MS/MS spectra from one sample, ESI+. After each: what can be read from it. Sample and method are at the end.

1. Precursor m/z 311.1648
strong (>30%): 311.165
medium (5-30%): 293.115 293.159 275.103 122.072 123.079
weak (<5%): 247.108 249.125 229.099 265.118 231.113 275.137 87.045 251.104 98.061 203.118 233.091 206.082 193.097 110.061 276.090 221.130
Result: Ion formula probably C20H23O3+. This spectrum alone may not be enough to confirm it. Retention 0.7 min.

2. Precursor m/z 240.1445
strong (>30%): 195.123 [C8H19O5+] 89.060 [C4H9O2+] 133.086 [C6H13O3+]
medium (5-30%): 222.112 223.119 [C9H19O6+] 222.076 194.081 151.097 [C6H15O4+] 205.107 [C9H17O5+] 177.113 [C8H17O4+] 204.103 180.103 107.071 [C4H11O3+]
weak (<5%): 176.107 222.150 194.118 178.086 178.123 91.055 98.060 107.086 105.071
Result: [M+NH4]+ of C9H18O6; best candidate, uncertain: 2-[2-[2-(2-hydroxyethoxy)ethoxy]ethoxy]ethyl formate, O=COCCOCCOCCOCCO. Class: Carboxylic acids and derivatives. This scan alone may not settle the call. Retention 2.5 min.
Possible structures for C9H18O6 [M+NH4]+ (probability): 2-[2-[2-(2-hydroxyethoxy)ethoxy]ethoxy]ethyl formate, O=COCCOCCOCCOCCO 0.58; not listed 0.42

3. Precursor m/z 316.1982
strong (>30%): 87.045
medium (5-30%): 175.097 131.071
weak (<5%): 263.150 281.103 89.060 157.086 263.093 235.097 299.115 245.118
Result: By mass alone: 87.045 C4H7O2+. Retention 2.5 min.

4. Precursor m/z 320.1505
strong (>30%): 320.151 [precursor] 230.154 [C15H20NO+]
medium (5-30%): 258.149 [C16H20NO2+] 276.160 [C16H22NO3+] 285.097 202.123 [C13H16NO+] 267.087 239.092 [C12H15O5+] 302.144
weak (<5%): 202.160 [C14H20N+] 221.082 [C12H13O4+] 256.135 [C16H18NO2+] 240.139 [C16H18NO+] 193.086 [C11H13O3+] 257.102 285.131 96.082 [C6H10N+] 249.076 [C13H13O5+] 302.109 179.071 [C10H11O3+] 267.123 [C14H19O5+] 248.129 [C14H18NO3+]
Result: Likely formula C17H21NO5 ([M+H]+, ion C17H22NO5+). Retention 2.6 min.

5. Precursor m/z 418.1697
strong (>30%): 87.045 [C4H7O2+]
medium (5-30%): 89.060 [C4H9O2+] 131.071 [C6H11O3+] 113.060 [C6H9O2+] 365.124 [C18H21O8+] 133.086 [C6H13O3+] 383.137 [C18H23O9+] 95.050 [C6H7O+] 337.129 [C17H21O7+] 175.097 [C8H15O4+] 319.119 [C17H19O6+] 347.113 [C18H19O7+] 337.092 [C16H17O8+] 301.108 [C17H17O5+] 273.113 [C16H17O4+]
weak (<5%): 351.201 383.097 355.139 319.082 291.124 323.114 365.087
Result: Ion formula probably C18H28NO10+. Retention 3.0 min.

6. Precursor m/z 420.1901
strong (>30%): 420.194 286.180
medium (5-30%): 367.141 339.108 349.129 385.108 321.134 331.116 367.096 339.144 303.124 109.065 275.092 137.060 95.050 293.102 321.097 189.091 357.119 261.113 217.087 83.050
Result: By mass alone: 109.065 C7H9O+, 95.050 C6H7O+, 83.050 C5H7O+. Retention 3.1 min.

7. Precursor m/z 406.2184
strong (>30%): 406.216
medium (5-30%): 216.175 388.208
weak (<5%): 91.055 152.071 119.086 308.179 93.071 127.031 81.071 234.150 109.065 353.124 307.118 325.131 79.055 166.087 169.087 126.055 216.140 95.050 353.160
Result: Ranked ion formulas (unconfirmed): C19H37NO4PS+ 0.08. By mass alone: 119.086 C9H11+, 109.065 C7H9O+, 95.050 C6H7O+, 93.071 C7H9+, 91.055 C7H7+, 81.071 C6H9+, 79.055 C6H7+. Retention 3.4 min.

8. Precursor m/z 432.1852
strong (>30%): 397.151 [C19H25O9+] 379.139 [C19H23O8+] 351.144 [C18H23O7+] 333.134 [C18H21O6+] 361.129 [C19H21O7+] 305.139 [C17H21O5+] 315.123 [C18H19O5+] 287.128 [C17H19O4+] 351.106 361.166 165.092 [C10H13O2+] 333.171 245.117 379.177 273.113 [C16H17O4+]
medium (5-30%): 89.060 [C4H9O2+] 291.124 [C16H19O5+] 123.081 [C8H11O+] 337.128 [C17H21O7+] 369.156 [C18H25O8+] 343.155 109.065 [C7H9O+]
Result: Likely formula C19H26O10 ([M+NH4]+, ion C19H30NO10+). Retention 3.4 min.

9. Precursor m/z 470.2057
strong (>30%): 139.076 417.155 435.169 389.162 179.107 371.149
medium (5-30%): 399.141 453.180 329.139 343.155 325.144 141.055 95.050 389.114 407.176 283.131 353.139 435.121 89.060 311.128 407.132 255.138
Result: Precursor loses NH3 to 453.180, H2O + NH3 to 435.169. By mass alone: 141.055 C7H9O3+, 95.050 C6H7O+, 89.060 C4H9O2+. Retention 3.5 min.

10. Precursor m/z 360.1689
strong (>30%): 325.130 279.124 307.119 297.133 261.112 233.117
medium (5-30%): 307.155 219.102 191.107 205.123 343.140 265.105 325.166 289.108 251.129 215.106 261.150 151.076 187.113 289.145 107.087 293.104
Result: By mass alone: 107.087 C8H11+. Retention 3.5 min.

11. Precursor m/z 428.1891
strong (>30%): 393.154 375.144 [C20H23O7+] 347.149 [C19H23O6+] 329.139 [C19H21O5+] 365.161 [C19H25O7+] 411.167 [C20H27O9+] 301.144 [C18H21O4+] 375.183
medium (5-30%): 357.171 283.133 [C18H19O3+] 333.134 [C18H21O6+] 357.134 [C20H21O6+] 410.227 393.193 285.149 [C18H21O3+] 329.175 311.128 [C19H19O4+] 393.115 319.155 [C18H23O5+] 351.144 [C18H23O7+] 287.129 [C17H19O4+] 347.113 [C18H19O7+]
Result: Likely formula C20H26O9 ([M+NH4]+, ion C20H30NO9+). Retention 3.6 min.

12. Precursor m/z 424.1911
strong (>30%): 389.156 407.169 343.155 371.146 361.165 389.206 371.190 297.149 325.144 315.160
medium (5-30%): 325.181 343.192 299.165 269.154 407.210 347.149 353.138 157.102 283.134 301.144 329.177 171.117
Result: Precursor loses H2O + NH3 to 389.156. By mass alone: 171.117 C13H15+, 157.102 C12H13+. Retention 3.9 min.

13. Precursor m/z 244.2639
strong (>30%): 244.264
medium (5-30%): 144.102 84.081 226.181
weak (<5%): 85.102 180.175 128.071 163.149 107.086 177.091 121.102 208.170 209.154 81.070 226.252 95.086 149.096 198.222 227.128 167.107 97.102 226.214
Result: Ion formula probably C15H34NO+. Retention 4.4 min.

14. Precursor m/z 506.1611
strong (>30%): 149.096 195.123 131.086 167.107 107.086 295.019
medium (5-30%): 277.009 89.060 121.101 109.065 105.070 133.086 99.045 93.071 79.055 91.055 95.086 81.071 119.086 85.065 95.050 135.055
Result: By mass alone: 131.086 C10H11+, 121.101 C9H13+, 119.086 C9H11+, 109.065 C7H9O+, 107.086 C8H11+, 105.070 C8H9+, 99.045 C5H7O2+, 95.086 C7H11+, 95.050 C6H7O+, 93.071 C7H9+, 91.055 C7H7+, 89.060 C4H9O2+, 85.065 C5H9O+, 81.071 C6H9+, 79.055 C6H7+. Retention 4.5 min.

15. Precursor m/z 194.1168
strong (>30%): 194.118 [precursor] 135.044 [C8H7O2+]
medium (5-30%): 120.053 121.056 121.102 [C9H13+]
weak (<5%): 139.112 [C9H15O+] 107.050 [C7H7O+] 97.102 [C7H13+] 93.071 [C7H9+] 100.077 [C5H10NO+] 81.071 [C6H9+] 95.087 [C7H11+] 97.066 119.050 101.080 83.050 111.118 86.061
Result: Ion formula probably C11H16NO2+. This scan alone may not settle the call. Retention 4.5 min.

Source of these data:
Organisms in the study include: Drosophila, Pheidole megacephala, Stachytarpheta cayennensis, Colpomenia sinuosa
MS platform: Q Exactive
Run details: material: seawater dissolved organic matter; latitude and longitude as deposited: 21.64 N, 158.07 W; method: C18 reverse phase, positive mode, Q Exactive; extract: methanol (100%)
Title: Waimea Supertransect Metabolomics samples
